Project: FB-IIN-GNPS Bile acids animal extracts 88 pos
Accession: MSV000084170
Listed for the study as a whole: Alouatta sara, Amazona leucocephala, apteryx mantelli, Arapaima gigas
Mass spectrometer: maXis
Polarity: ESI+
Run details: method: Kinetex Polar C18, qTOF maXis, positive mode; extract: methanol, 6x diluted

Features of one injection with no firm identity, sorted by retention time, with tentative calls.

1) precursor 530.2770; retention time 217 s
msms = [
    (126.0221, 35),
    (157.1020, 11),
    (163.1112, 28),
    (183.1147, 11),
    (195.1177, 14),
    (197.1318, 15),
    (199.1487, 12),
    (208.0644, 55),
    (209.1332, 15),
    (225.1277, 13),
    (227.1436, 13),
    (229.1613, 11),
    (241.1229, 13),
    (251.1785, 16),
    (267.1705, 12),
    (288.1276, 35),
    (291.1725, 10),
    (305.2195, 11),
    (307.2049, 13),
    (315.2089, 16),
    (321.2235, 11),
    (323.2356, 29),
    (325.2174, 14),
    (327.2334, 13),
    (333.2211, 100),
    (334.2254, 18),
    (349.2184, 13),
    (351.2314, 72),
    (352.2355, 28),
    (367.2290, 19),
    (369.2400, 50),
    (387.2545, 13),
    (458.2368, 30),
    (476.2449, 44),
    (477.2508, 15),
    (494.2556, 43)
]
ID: Ion C26H44NO8S+, likely [M+H]+ of C26H43NO8S; structure open. Likely class: Steroids and steroid derivatives. A better scan would help confirm this. Confidence 0.90.
Assigned peaks: 126.0221 C2H8NO3S+ | 157.1020 C12H13+ | 163.1112 C11H15O+ | 195.1177 C15H15+ | 197.1318 C15H17+ | 199.1487 C15H19+ | 208.0644 C7H14NO4S+ | 209.1332 C16H17+ | 225.1277 C16H17O+ | 227.1436 C16H19O+ | 229.1613 C13H25OS+ | 241.1229 C16H17O2+ | 251.1785 C19H23+ | 321.2235 C20H33OS+ | 323.2356 C23H31O+ | 333.2211 C24H29O+ | 349.2184 C21H33O2S+ | 351.2314 C24H31O2+ | 367.2290 C21H35O3S+ | 458.2368 C26H36NO4S+ loss of H8O4 | 476.2449 C26H38NO5S+ loss of 3 H2O | 494.2556 C26H40NO6S+ loss of 2 H2O

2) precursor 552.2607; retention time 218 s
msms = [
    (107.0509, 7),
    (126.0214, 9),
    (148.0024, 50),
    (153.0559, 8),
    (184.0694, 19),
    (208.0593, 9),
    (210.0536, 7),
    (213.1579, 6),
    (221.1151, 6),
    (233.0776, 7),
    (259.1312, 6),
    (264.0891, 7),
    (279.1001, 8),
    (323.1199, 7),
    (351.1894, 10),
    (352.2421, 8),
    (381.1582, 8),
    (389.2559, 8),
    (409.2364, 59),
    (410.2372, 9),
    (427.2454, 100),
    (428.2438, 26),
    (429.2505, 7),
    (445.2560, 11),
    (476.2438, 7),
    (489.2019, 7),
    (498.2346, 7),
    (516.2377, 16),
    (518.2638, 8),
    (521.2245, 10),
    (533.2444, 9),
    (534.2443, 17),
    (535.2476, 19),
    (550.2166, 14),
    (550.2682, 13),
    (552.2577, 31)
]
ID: Ion C26H43NNaO8S+, likely [M+Na]+ of C26H43NO8S; structure open. Confidence 0.76.
Assigned peaks: 126.0214 C2H8NO3S+ | 221.1151 C11H18NaO3+ | 233.0776 C11H14NaO4+ | 259.1312 C14H20NaO3+ | 264.0891 C10H18NO5S+ | 381.1582 C16H29O8S+ | 427.2454 C24H36NaO5+ | 445.2560 C24H38NaO6+ | 476.2438 C24H39NNaO5S+ loss of C2H4O3 | 552.2577 C26H43NNaO8S+ precursor

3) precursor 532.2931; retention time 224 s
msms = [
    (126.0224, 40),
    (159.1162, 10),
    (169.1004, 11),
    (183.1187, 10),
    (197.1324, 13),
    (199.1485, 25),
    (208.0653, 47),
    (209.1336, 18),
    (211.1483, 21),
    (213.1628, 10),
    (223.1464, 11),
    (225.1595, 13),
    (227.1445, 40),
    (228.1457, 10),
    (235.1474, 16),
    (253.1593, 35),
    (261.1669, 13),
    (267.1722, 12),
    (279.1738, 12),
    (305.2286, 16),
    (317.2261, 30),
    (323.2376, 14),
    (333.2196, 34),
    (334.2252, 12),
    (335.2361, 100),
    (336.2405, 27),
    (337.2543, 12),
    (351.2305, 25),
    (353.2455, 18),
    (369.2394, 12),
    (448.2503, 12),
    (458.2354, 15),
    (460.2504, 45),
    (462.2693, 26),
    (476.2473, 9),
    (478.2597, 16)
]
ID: Ion C26H46NO8S+, likely [M+H]+ of C26H45NO8S; structure open. A better scan would help confirm this. Confidence 0.72.
Assigned peaks: 126.0224 C2H8NO3S+ | 159.1162 C12H15+ | 169.1004 C13H13+ | 197.1324 C15H17+ | 199.1485 C15H19+ | 211.1483 C16H19+ | 213.1628 C16H21+ | 235.1474 C18H19+ | 253.1593 C18H21O+ | 261.1669 C17H25S+ | 279.1738 C20H23O+ | 305.2286 C20H33S+ | 317.2261 C24H29+ | 323.2376 C23H31O+ | 335.2361 C24H31O+ | 351.2305 C24H31O2+ | 448.2503 C25H38NO4S+ loss of CH8O4 | 460.2504 C26H38NO4S+ loss of H8O4

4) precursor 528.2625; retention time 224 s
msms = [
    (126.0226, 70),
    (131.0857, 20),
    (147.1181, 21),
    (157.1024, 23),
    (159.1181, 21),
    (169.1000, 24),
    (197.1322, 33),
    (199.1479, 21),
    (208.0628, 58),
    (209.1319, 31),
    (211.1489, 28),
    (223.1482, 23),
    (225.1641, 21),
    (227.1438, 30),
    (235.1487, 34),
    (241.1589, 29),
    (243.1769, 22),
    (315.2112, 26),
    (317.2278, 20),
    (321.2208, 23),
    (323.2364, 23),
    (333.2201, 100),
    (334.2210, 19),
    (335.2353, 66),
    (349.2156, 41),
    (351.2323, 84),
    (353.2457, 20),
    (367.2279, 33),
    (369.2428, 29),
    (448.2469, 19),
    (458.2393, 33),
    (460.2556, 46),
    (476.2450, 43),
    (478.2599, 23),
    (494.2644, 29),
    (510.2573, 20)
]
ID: Ion formula probably C26H42NO8S+. The call may need more than this one scan. Confidence 0.65.
Assigned peaks: 126.0226 C2H8NO3S+ | 131.0857 C10H11+ | 197.1322 C15H17+ | 199.1479 C15H19+ | 209.1319 C16H17+ | 211.1489 C16H19+ | 223.1482 C17H19+ | 225.1641 C17H21+ | 227.1438 C16H19O+ | 235.1487 C18H19+ | 241.1589 C17H21O+ | 243.1769 C14H27OS+ | 315.2112 C24H27+ | 321.2208 C23H29O+ | 323.2364 C23H31O+ | 333.2201 C24H29O+ | 349.2156 C24H29O2+ | 351.2323 C24H31O2+ | 367.2279 C24H31O3+ | 369.2428 C24H33O3+ | 448.2469 C25H36O7+•

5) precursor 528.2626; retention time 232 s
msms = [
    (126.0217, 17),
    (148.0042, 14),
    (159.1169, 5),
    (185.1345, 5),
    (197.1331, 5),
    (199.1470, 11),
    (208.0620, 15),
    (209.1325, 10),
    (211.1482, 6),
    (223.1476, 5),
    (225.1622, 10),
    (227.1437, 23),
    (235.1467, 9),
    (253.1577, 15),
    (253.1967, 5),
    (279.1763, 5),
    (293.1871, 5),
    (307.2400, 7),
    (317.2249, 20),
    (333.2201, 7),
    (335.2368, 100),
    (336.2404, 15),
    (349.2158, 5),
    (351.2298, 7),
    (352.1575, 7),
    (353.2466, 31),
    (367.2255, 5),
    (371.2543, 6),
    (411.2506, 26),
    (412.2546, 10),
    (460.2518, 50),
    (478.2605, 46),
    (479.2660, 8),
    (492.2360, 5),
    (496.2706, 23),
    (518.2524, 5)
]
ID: Ion formula probably C26H42NO8S+. The call may need more than this one scan.

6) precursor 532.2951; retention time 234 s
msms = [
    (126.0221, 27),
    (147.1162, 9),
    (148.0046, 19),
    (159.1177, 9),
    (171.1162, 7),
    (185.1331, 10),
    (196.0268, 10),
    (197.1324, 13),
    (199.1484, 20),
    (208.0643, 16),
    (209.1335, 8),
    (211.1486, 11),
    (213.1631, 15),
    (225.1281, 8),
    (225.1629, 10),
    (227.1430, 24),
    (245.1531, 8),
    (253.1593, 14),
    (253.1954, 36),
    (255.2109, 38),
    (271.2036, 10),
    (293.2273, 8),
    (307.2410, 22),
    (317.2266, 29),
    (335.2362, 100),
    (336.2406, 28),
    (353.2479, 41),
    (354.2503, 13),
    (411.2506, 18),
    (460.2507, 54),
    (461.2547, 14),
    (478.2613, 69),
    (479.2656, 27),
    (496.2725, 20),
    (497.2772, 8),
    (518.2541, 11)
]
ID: Ion formula probably C26H46NO8S+. Confidence 0.57.
Assigned peaks: 126.0221 C2H8NO3S+ | 147.1162 C11H15+ | 159.1177 C12H15+ | 171.1162 C13H15+ | 185.1331 C14H17+ | 196.0268 C5H10NO5S+ | 197.1324 C15H17+ | 199.1484 C15H19+ | 208.0643 C7H14NO4S+ | 211.1486 C16H19+ | 213.1631 C16H21+ | 225.1281 C16H17O+ | 225.1629 C17H21+ | 227.1430 C16H19O+ | 245.1531 C16H21O2+ | 253.1593 C18H21O+ | 253.1954 C19H25+ | 255.2109 C19H27+ | 307.2410 C23H31+ | 317.2266 C24H29+ | 335.2362 C24H31O+ | 353.2479 C24H33O2+ | 460.2507 C26H38NO4S+ loss of H8O4 | 478.2613 C26H40NO5S+ loss of 3 H2O | 496.2725 C26H42NO6S+ loss of 2 H2O

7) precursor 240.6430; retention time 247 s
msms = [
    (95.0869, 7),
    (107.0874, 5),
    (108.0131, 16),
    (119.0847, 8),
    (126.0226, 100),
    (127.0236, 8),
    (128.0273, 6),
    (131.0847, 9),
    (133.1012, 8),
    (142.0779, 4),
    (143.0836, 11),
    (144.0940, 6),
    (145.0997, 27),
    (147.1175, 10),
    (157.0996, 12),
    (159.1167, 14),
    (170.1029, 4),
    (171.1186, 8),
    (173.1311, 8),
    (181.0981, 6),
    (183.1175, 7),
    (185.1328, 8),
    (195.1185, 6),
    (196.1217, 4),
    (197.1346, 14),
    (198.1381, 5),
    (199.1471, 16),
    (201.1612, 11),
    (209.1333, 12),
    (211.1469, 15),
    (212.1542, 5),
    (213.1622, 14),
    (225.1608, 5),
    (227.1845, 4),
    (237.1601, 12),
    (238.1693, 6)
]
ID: No formula scored well. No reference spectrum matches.

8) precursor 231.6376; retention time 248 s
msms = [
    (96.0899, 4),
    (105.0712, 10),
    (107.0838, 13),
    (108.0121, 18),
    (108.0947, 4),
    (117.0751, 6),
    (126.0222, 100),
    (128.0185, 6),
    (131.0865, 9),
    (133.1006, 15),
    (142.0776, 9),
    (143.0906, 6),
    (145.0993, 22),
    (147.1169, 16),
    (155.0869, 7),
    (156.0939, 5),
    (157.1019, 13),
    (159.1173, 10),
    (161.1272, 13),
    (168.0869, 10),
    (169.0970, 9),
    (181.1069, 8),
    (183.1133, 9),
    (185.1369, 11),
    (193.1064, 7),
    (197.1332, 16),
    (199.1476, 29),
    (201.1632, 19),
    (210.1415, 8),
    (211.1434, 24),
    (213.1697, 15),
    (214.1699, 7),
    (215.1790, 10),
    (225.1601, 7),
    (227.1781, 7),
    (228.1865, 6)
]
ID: No formula scored well. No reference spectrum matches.

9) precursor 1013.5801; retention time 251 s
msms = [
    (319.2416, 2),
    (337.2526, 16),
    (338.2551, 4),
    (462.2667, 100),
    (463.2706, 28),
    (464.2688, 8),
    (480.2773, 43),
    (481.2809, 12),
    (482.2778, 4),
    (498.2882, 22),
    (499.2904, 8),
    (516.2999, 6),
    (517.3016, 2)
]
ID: Ion formula probably C52H89N2O13S2+. Another ion of the same compound would help confirm this. Confidence 0.83.
Assigned peaks: 462.2667 C26H40NO4S+ | 480.2773 C26H42NO5S+ | 498.2882 C26H44NO6S+

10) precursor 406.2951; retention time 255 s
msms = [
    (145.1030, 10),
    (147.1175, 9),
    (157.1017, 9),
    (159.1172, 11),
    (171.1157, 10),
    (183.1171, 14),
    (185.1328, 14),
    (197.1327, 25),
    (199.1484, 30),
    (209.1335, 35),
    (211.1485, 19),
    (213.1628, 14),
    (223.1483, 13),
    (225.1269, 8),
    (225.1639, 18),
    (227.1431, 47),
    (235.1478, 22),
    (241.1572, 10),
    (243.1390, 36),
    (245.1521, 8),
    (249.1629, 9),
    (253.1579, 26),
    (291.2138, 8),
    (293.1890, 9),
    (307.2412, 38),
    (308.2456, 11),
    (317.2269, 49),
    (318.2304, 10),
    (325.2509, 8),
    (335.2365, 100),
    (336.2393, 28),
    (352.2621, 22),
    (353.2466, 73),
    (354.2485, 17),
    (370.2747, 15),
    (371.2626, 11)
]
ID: Ion C24H40NO4+, likely [M+H]+ of C24H39NO4; structure open. Confidence 0.84.
Assigned peaks: 147.1175 C11H15+ | 157.1017 C12H13+ | 159.1172 C12H15+ | 183.1171 C14H15+ | 185.1328 C14H17+ | 197.1327 C15H17+ | 199.1484 C15H19+ | 211.1485 C16H19+ | 213.1628 C16H21+ | 223.1483 C17H19+ | 293.1890 C21H25O+ | 307.2412 C23H31+ loss of CH9NO4 | 317.2269 C24H29+ loss of H11NO4 | 335.2365 C24H31O+ loss of H9NO3 | 352.2621 C24H34NO+ loss of 3 H2O | 353.2466 C24H33O2+ loss of 2 H2O + NH3 | 370.2747 C24H36NO2+ loss of 2 H2O
Chance of each structure for C24H39NO4 [M+H]+: CC(CCC(N)=O)C1CCC2C3C(=O)CC4CC(O)CCC4(C)C3CC(O)C12C (in silico) (0.15) | not listed (0.85)

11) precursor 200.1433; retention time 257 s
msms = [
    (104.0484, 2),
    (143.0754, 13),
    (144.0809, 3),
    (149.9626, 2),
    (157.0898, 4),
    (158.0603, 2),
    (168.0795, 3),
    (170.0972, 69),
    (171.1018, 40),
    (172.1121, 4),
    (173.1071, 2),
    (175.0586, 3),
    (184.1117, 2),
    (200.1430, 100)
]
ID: Ion formula probably C14H18N+. The call may need more than this one scan. Confidence 0.84.
Assigned peaks: 170.0972 C12H12N+ loss of C2H6 | 172.1121 C12H14N+ loss of C2H4 | 200.1430 C14H18N+ precursor

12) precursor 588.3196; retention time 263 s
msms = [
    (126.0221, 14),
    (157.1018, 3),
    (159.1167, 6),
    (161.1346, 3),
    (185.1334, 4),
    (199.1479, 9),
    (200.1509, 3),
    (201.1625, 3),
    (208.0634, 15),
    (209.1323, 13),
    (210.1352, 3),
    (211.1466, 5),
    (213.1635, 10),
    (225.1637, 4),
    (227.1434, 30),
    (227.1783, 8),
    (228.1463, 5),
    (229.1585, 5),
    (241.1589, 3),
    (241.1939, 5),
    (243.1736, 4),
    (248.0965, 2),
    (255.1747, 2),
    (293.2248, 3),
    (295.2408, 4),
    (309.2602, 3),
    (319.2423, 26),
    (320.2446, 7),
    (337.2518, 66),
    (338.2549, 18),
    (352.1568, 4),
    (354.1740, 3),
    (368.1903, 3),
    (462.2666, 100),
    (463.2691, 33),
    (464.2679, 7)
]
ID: Ion formula probably C29H50NO9S+. Confidence 0.58.
Assigned peaks: 126.0221 C2H8NO3S+ | 159.1167 C12H15+ | 185.1334 C14H17+ | 199.1479 C15H19+ | 208.0634 C7H14NO4S+ | 209.1323 C16H17+ | 213.1635 C16H21+ | 225.1637 C17H21+ | 227.1434 C16H19O+ | 229.1585 C16H21O+ | 319.2423 C24H31+ | 352.1568 C18H26NO4S+ | 462.2666 C26H40NO4S+ | 464.2679 C22H42NO7S+

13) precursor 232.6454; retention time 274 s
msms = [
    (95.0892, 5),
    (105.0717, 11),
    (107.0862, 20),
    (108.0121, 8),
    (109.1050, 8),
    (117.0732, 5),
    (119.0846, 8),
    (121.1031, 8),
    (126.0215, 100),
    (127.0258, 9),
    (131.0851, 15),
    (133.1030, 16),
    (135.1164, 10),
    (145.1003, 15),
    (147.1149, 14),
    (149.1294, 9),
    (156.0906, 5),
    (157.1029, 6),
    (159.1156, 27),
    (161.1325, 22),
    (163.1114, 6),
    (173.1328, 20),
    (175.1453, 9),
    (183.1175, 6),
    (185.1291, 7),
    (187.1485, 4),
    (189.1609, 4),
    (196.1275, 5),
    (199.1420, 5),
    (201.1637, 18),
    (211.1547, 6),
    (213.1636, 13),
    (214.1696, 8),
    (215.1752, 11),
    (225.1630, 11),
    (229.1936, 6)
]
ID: No formula scored well. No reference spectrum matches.

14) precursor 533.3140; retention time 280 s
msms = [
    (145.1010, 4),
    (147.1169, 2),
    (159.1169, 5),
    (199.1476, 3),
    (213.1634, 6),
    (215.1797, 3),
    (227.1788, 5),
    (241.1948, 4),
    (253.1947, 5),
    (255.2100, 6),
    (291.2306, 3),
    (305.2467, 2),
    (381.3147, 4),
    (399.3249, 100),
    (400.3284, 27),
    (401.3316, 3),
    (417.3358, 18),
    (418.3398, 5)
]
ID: Composition C27H49O8S+; not identified further. Much of the strong signal is not assigned to this ion.

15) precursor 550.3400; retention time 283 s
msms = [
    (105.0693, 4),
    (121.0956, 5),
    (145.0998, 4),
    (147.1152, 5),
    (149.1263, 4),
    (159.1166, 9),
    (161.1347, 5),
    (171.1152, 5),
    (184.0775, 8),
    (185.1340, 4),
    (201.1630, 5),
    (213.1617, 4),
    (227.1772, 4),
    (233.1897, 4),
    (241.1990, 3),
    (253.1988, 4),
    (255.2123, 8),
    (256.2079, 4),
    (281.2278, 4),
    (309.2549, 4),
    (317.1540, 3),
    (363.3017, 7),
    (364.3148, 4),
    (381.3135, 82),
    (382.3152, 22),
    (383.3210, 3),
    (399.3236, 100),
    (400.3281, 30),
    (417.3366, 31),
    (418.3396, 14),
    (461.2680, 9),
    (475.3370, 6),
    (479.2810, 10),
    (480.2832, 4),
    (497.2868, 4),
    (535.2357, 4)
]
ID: Composition C27H52NO8S+; not identified further. A better scan would help confirm this.

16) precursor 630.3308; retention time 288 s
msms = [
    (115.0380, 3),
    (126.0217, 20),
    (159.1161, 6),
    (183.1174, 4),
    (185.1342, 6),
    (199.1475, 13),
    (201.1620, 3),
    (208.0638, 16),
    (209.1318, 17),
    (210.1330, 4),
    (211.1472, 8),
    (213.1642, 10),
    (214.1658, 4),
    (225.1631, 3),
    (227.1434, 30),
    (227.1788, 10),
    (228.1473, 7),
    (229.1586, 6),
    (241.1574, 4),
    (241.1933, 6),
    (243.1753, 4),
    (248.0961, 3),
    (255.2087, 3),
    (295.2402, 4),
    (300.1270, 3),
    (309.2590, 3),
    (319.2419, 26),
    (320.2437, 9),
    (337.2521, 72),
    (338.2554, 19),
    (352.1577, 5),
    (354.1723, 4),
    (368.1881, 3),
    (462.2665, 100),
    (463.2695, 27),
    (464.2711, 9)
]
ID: Ion formula probably C31H52NO10S+. Confidence 0.75.
Assigned peaks: 126.0217 C2H8NO3S+ | 159.1161 C12H15+ | 183.1174 C14H15+ | 199.1475 C15H19+ | 208.0638 C7H14NO4S+ | 209.1318 C16H17+ | 211.1472 C16H19+ | 213.1642 C16H21+ | 227.1434 C16H19O+ | 227.1788 C17H23+ | 229.1586 C16H21O+ | 319.2419 C24H31+ | 337.2521 C24H33O+ | 352.1577 C18H26NO4S+ | 462.2665 C26H40NO4S+
